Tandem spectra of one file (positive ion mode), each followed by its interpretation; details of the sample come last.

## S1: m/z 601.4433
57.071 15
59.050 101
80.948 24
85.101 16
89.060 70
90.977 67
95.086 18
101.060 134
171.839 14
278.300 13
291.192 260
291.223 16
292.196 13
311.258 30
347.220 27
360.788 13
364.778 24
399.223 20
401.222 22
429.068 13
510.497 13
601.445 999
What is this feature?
Tentative composition C35H62NaO6+. Observed at 2672 s.
Peak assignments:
  601.445 precursor
  347.220 C19H32NaO4+
  311.258 C19H35O3+
  101.060 C5H9O2+
  95.086 C7H11+
  85.101 C6H13+
  59.050 C3H7O+
  57.071 C4H9+

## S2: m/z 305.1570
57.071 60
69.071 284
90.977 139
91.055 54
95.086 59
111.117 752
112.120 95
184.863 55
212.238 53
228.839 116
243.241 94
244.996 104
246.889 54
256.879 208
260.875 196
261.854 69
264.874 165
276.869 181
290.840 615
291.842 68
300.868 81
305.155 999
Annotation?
Small ions: 111.117 C8H15+, 95.086 C7H11+, 91.055 C7H7+, 69.071 C5H9+. Observed at 2655 s.

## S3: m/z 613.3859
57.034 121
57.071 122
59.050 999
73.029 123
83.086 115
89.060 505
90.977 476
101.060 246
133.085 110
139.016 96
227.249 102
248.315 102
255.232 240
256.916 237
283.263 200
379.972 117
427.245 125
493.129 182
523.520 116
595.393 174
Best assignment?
C35H58KO6+; most likely C35H58O6 as [M+K]+. No structure assigned. Another ion of the same compound would help confirm this. Observed at 2657 s.
Peak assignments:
  283.263 C18H35O2+
  255.232 C16H31O2+
  139.016 C5H8KO2+
  101.060 C5H9O2+
  83.086 C6H11+
  73.029 C3H5O2+
  59.050 C3H7O+
  57.071 C4H9+
  57.034 C3H5O+

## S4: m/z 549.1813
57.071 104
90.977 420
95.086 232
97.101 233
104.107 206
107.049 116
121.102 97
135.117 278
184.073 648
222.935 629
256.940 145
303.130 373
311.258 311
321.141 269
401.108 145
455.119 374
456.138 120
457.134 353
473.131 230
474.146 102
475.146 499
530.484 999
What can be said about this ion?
Small ions: 135.117 C10H15+, 121.102 C9H13+, 107.049 C7H7O+, 104.107 C5H14NO+, 97.101 C7H13+, 95.086 C7H11+, 57.071 C4H9+. Observed at 2662 s.

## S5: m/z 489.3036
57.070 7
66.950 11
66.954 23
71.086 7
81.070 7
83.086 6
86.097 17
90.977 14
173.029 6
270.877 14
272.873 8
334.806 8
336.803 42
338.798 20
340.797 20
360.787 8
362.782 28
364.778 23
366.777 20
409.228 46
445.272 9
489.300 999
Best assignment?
Small ions: 86.097 C5H12N+, 83.086 C6H11+, 81.070 C6H9+, 71.086 C5H11+, 57.070 C4H9+. Observed at 2666 s.

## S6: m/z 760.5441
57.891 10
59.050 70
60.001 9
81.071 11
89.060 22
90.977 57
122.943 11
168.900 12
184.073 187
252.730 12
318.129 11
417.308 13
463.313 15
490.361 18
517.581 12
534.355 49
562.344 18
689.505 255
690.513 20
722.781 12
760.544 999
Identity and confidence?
Small ions: 89.060 C4H9O2+, 59.050 C3H7O+. Observed at 2678 s.

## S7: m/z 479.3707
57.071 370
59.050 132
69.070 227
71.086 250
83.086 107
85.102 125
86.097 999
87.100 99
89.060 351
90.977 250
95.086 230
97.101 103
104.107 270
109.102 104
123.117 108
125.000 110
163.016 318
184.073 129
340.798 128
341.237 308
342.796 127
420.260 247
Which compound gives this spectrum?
Small ions: 123.117 C9H15+, 109.102 C8H13+, 104.107 C5H14NO+, 97.101 C7H13+, 95.086 C7H11+, 89.060 C4H9O2+, 86.097 C5H12N+, 85.102 C6H13+, 83.086 C6H11+, 71.086 C5H11+, 69.070 C5H9+, 59.050 C3H7O+, 57.071 C4H9+. Observed at 2678 s.

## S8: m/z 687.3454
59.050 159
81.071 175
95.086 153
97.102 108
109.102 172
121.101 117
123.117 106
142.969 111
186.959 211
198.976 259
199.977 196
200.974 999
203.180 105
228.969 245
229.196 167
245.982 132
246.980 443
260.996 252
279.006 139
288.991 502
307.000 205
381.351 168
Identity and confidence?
Small ions: 123.117 C9H15+, 121.101 C9H13+, 109.102 C8H13+, 97.102 C7H13+, 95.086 C7H11+, 81.071 C6H9+, 59.050 C3H7O+. Observed at 2655 s.

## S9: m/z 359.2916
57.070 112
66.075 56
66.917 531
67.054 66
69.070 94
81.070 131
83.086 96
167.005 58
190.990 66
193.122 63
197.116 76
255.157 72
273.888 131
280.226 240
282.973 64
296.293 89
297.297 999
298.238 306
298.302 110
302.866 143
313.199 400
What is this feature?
The ion is C22H40NaO2+. Another ion of the same compound would help confirm this. Observed at 2657 s.

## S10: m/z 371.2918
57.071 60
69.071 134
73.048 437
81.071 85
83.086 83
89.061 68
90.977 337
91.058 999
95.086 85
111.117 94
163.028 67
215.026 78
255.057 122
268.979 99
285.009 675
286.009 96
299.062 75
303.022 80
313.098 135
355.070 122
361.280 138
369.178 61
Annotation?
Tentative composition C20H39N2O4+. This spectrum alone may not be enough to confirm it. Some main peaks are unassigned, so the spectrum may be mixed. Observed at 2664 s.

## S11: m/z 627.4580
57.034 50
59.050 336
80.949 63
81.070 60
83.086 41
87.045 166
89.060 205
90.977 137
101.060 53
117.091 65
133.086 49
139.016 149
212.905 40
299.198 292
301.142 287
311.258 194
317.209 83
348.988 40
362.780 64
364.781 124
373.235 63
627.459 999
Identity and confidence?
Tentative composition C37H64NaO6+. Observed at 2675 s.
Peak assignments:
  627.459 precursor
  373.235 C21H34NaO4+
  317.209 C18H30NaO3+
  311.258 C19H35O3+
  301.142 C16H22NaO4+
  299.198 C18H28NaO2+
  117.091 C6H13O2+
  101.060 C5H9O2+
  87.045 C4H7O2+
  83.086 C6H11+
  81.070 C6H9+
  59.050 C3H7O+
  57.034 C3H5O+

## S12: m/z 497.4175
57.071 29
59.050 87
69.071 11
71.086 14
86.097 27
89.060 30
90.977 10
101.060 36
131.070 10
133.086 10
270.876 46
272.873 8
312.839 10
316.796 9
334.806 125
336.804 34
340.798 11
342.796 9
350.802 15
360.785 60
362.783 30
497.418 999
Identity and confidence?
Small ions: 101.060 C5H9O2+, 89.060 C4H9O2+, 86.097 C5H12N+, 71.086 C5H11+, 69.071 C5H9+, 59.050 C3H7O+, 57.071 C4H9+. Observed at 2665 s.

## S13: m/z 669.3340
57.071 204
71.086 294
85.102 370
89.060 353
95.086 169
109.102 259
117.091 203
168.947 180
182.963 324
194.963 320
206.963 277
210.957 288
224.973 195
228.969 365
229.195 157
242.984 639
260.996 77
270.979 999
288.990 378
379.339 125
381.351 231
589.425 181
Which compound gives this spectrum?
Small ions: 117.091 C6H13O2+, 109.102 C8H13+, 95.086 C7H11+, 89.060 C4H9O2+, 85.102 C6H13+, 71.086 C5H11+, 57.071 C4H9+. Observed at 2654 s.

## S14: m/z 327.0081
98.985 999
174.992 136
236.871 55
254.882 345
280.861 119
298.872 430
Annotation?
Tentative composition C9H19Cl3O4P+. Observed at 2673 s.

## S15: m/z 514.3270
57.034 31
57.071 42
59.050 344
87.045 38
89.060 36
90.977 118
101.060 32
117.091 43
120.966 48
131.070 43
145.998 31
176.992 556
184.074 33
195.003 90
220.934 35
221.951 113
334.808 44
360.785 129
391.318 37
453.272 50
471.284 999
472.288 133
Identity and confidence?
Tentatively the lipid LPE O-20:2 (C25H50NO6P, [M+Na]+). Observed at 2669 s.
Peak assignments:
  471.284 C23H45NaO6P+ (C2H5N lost)
  195.003 C3H9NaO6P+
  176.992 C3H7NaO5P+
  131.070 C6H11O3+
  117.091 C6H13O2+
  59.050 C3H7O+
  57.071 C4H9+

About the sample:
Organism or sample type: Bathymodiolus azoricus
Acquired on: Q Exactive
Preparation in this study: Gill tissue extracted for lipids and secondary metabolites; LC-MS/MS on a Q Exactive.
This injection: material: gill tissue
Study: Bathymodiolus comp
